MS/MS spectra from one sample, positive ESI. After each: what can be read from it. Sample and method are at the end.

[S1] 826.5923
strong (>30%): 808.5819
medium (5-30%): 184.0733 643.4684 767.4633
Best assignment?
Neutral losses: H2O to 808.5819. A weak lead: PC 38:4;O, C46H84NO9P, [M+H]+. A better scan would help confirm this. It comes off at 326 s.

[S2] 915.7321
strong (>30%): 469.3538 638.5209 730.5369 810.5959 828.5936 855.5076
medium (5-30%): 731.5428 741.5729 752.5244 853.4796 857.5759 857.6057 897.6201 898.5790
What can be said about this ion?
Ion formula probably C58H100NaO6+. This ion alone may not settle the call. It comes off at 329 s.

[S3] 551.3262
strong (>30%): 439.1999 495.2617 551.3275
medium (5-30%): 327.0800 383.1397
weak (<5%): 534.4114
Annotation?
Peaks explained: 439.1999 C26H32O4P+, 383.1397 C22H24O4P+. [M+H]+ of C34H47O4P; best candidate, uncertain: bis(2,4-ditert-butylphenyl) phenyl phosphate, CC(C)(C)c1ccc(OP(=O)(Oc2ccccc2)Oc2ccc(C(C)(C)C)cc2C(C)(C)C)c(C(C)(C)C)c1. It comes off at 335 s.
Candidates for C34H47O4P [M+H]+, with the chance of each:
bis(2,4-ditert-butylphenyl) phenyl phosphate, CC(C)(C)c1ccc(OP(=O)(Oc2ccccc2)Oc2ccc(C(C)(C)C)cc2C(C)(C)C)c(C(C)(C)C)c1: 55%
none of these: 45%

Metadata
Run type: pooled QC
Study: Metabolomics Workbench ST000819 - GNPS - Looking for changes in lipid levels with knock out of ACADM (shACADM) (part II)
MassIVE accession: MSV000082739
